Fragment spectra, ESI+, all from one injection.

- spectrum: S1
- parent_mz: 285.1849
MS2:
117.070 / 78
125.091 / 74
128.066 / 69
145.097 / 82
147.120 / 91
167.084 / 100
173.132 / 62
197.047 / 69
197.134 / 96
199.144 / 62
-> Tentative composition C19H25O2+. Much of the strong signal is not assigned to this ion. It comes off at 5.9 min. Collision energy 15.

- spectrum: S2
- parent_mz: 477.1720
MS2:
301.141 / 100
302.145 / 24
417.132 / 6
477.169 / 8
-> C22H30NaO10+; most likely C22H30O10 as [M+Na]+. No structure assigned. A better scan would help confirm this. It comes off at 6.3 min. Collision energy 15.
Peaks: 301.141 = C16H22NaO4+ | 477.169 = C22H30NaO10+ precursor

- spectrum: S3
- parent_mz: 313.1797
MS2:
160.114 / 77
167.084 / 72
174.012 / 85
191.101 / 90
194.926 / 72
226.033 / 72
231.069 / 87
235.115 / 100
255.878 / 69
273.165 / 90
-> Tentative composition C20H25O3+. A better scan would help confirm this. Much of the strong signal is not assigned to this ion. It comes off at 5.5 min. Collision energy 15.

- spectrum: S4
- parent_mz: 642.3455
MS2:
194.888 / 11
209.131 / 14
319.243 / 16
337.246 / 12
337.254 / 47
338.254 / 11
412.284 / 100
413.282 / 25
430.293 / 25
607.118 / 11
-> C32H52NO12+; most likely C32H51NO12 as [M+H]+. No structure assigned. Class: Steroids and steroid derivatives. It comes off at 5.9 min. Collision energy 15.
Peaks: 319.243 = C24H31+ | 337.254 = C24H33O+ | 338.254 = C16H36NO6+ | 412.284 = C26H38NO3+ | 413.282 = C30H37O+
Candidates for C32H51NO12 [M+H]+, with the chance of each: CC(CCC(=O)NCC(=O)O)C1CCC2C3C(O)CC4CC(OC5OC(C(=O)O)C(O)C(O)C5O)CCC4(C)C3CC(O)C12C 0.38 | CC(CCC(=O)NCC(=O)O)C1CCC2C3CCC4CC(OC5OC(C(=O)O)C(O)C(O)C5O)CC(O)C4(C)C3CC(O)C12C 0.08 | none of these 0.54

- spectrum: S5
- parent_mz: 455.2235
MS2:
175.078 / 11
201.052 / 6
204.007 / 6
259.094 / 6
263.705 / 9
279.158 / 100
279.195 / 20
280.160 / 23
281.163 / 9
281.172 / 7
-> C21H36NaO9+; most likely C21H36O9 as [M+Na]+. No structure assigned. A better scan would help confirm this. It comes off at 6.1 min. Collision energy 15.
Peaks: 281.172 = C14H26NaO4+

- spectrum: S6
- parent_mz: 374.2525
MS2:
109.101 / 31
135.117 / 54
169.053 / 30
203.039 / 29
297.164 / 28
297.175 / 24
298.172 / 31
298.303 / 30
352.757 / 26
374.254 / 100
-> Tentative composition C19H36NO6+. A better scan would help confirm this. Much of the strong signal is not assigned to this ion. It comes off at 5.6 min. Collision energy 15.

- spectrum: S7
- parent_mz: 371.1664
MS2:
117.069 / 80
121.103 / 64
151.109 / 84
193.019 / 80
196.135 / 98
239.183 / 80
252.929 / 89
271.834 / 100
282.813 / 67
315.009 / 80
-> Ion formula C16H28NaO8+; adduct and structure open. A better scan would help confirm this. Much of the strong signal is not assigned to this ion. It comes off at 5.7 min. Collision energy 15.

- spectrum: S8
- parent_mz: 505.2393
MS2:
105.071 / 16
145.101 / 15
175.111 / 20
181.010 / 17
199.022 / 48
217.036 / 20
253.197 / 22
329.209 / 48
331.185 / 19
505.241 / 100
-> C25H38NaO9+; most likely C25H38O9 as [M+Na]+. No structure assigned. A better scan would help confirm this. It comes off at 6.3 min. Collision energy 15.
Peaks: 105.071 = C8H9+ | 145.101 = C11H13+ | 175.111 = C12H15O+ | 181.010 = C6H6NaO5+ | 217.036 = C8H9O7+ | 253.197 = C19H25+ | 329.209 = C19H30NaO3+ | 505.241 = C25H38NaO9+ precursor
Candidates for C25H38O9 [M+Na]+, with the chance of each: 11-beta-hydroxyandrosterone-3-glucuronide, CC12CC(O)C3C(CCC4CC(OC5OC(C(=O)O)C(O)C(O)C5O)CCC43C)C1CCC2=O 0.13 | none of these 0.87

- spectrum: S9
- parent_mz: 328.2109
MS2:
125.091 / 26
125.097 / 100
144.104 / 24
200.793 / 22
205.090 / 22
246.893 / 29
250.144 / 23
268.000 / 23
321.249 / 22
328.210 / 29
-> Tentative composition C17H30NO5+. This ion alone may not settle the call. Much of the strong signal is not assigned to this ion. It comes off at 5.6 min. Collision energy 15.

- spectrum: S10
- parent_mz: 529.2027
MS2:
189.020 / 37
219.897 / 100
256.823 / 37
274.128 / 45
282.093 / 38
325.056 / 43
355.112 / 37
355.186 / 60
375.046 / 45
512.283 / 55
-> Tentative composition C26H34NaO10+. A better scan would help confirm this. Much of the strong signal is not assigned to this ion. It comes off at 5.5 min. Collision energy 15.

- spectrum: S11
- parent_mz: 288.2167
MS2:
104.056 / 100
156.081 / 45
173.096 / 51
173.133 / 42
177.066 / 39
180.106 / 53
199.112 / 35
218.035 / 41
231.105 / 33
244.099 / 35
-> Tentative composition C15H30NO4+. A better scan would help confirm this. Much of the strong signal is not assigned to this ion. It comes off at 6.0 min. Collision energy 15.

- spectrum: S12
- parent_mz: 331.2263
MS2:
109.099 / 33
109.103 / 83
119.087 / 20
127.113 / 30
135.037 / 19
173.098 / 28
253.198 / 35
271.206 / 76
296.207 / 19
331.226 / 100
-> Tentative composition C21H31O3+. Much of the strong signal is not assigned to this ion. It comes off at 5.8 min. Collision energy 15.

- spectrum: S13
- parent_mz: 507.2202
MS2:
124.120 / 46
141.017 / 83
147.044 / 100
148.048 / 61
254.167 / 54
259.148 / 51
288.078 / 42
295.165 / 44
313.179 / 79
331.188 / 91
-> Tentative composition C26H35O10+. This ion alone may not settle the call. It comes off at 5.5 min. Collision energy 15.
Peaks: 141.017 = C6H5O4+ | 147.044 = C9H7O2+ | 259.148 = C20H19+ | 313.179 = C20H25O3+ | 331.188 = C20H27O4+

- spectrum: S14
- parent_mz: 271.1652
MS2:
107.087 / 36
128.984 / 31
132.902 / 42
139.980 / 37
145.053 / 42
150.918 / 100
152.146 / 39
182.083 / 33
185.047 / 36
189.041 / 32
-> Tentative composition C13H23N2O4+. A better scan would help confirm this. Much of the strong signal is not assigned to this ion. It comes off at 5.7 min. Collision energy 15.

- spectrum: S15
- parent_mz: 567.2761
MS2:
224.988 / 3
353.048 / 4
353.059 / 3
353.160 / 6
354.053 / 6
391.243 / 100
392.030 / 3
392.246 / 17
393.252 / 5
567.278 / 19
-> C27H44NaO11+; most likely C27H44O11 as [M+Na]+. No structure assigned. A better scan would help confirm this. It comes off at 5.5 min. Collision energy 15.
Peaks: 391.243 = C21H36NaO5+ | 567.278 = C27H44NaO11+ precursor

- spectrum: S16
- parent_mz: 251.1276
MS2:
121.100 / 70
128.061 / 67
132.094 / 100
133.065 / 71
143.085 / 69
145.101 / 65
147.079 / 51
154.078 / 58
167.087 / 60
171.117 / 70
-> Tentative composition C14H19O4+. Much of the strong signal is not assigned to this ion. It comes off at 6.2 min. Collision energy 15.

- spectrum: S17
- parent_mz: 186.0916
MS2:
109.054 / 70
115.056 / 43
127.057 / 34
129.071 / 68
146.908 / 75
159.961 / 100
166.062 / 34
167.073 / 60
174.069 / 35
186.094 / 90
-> Low-mass fragments fit 129.071 C10H9+. It comes off at 5.8 min. Collision energy 15.

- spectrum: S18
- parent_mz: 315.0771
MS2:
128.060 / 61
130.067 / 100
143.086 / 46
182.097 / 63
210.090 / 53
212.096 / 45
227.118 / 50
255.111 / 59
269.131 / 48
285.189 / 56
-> Low-mass fragments fit 143.086 C11H11+. It comes off at 5.9 min. Collision energy 15.

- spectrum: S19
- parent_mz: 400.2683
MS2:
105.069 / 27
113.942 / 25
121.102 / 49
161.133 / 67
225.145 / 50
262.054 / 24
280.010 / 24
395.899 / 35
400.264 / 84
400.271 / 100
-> Low-mass fragments fit 161.133 C12H17+, 121.102 C9H13+. It comes off at 6.0 min. Collision energy 15.

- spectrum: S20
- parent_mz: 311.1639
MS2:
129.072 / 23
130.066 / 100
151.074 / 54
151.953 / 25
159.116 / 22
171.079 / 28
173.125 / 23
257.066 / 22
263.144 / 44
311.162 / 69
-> Tentative composition C20H23O3+. A better scan would help confirm this. Much of the strong signal is not assigned to this ion. It comes off at 5.8 min. Collision energy 15.

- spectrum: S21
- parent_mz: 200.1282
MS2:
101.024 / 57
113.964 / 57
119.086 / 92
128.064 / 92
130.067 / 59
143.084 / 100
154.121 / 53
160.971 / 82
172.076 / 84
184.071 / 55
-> Unassigned. It comes off at 5.8 min. Collision energy 15.

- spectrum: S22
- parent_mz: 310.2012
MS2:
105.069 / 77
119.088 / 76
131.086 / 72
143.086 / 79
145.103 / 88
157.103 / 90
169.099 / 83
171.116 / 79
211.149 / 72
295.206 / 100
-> Tentative composition C17H28NO4+. Much of the strong signal is not assigned to this ion. It comes off at 6.2 min. Collision energy 15.

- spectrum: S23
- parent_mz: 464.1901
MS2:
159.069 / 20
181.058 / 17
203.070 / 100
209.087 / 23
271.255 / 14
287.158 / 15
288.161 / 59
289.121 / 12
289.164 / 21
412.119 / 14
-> C23H30NO9+; most likely C23H29NO9 as [M+H]+. No structure assigned. Class: Organooxygen compounds. A better scan would help confirm this. It comes off at 6.2 min. Collision energy 15.
Peaks: 203.070 = C12H11O3+ | 288.161 = C17H22NO3+ | 289.121 = C20H17O2+
Candidates for C23H29NO9 [M+H]+, with the chance of each: COc1cc(C=CC=CC(=O)N2CCCCC2)ccc1OC1OC(C(=O)O)C(O)C(O)C1O (in silico) 0.19 | COc1ccc(C=CC=CC(=O)N2CCCCC2)cc1OC1OC(C(=O)O)C(O)C(O)C1O (in silico) 0.03 | none of these 0.78

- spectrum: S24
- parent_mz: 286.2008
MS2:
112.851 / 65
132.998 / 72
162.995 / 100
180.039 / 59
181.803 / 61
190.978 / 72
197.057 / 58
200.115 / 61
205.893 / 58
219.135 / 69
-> Tentative composition C15H28NO4+. A better scan would help confirm this. Much of the strong signal is not assigned to this ion. It comes off at 5.6 min. Collision energy 15.

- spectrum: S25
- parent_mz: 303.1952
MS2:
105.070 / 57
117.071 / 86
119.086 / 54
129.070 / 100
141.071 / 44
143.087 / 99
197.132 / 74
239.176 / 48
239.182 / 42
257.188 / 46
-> C19H27O3+; most likely C19H26O3 as [M+H]+. No structure assigned. It comes off at 5.9 min. Collision energy 15.
Peaks: 105.070 = C8H9+ | 117.071 = C9H9+ | 119.086 = C9H11+ | 129.070 = C10H9+ | 141.071 = C11H9+ | 197.132 = C15H17+
Candidates for C19H26O3 [M+H]+, with the chance of each: CC12CCCC3(COC1=O)C1CCC4CC1(CCC23)CC4=O 0.07 | Acalycixeniolide C, C=C=CCCC1C(=O)OCC2C(=C)CCC3OC3(C)CCC21 0.03 | none of these 0.90

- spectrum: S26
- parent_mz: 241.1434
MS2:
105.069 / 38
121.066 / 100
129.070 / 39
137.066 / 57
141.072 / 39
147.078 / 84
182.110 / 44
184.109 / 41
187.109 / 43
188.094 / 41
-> No confident match or formula. It comes off at 6.2 min. Collision energy 15.

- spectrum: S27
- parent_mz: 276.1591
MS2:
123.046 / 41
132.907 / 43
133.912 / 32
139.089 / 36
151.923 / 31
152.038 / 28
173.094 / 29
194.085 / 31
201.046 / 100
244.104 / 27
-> Ion formula C16H22NO3+; adduct and structure open. A better scan would help confirm this. Much of the strong signal is not assigned to this ion. It comes off at 5.7 min. Collision energy 15.

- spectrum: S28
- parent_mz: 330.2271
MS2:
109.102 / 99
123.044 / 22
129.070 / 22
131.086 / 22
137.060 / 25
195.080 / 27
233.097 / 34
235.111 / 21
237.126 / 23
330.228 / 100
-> Tentative composition C17H32NO5+. It comes off at 6.0 min. Collision energy 15.
Peaks: 109.102 = C8H13+ | 123.044 = C7H7O2+ | 129.070 = C10H9+ | 131.086 = C10H11+ | 137.060 = C8H9O2+ | 330.228 = C17H32NO5+ precursor

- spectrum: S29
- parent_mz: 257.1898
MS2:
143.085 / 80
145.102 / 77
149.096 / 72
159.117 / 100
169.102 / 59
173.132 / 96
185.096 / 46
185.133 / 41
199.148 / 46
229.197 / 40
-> Ion formula C18H25O+; adduct and structure open. It comes off at 5.9 min. Collision energy 15.

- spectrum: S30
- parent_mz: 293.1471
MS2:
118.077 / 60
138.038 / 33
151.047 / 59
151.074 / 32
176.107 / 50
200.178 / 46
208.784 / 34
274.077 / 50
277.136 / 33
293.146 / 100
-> Ion formula C13H22N2NaO4+; adduct and structure open. A better scan would help confirm this. It comes off at 5.7 min. Collision energy 15.

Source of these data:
Acquired on: Waters SYNAPT G2-S
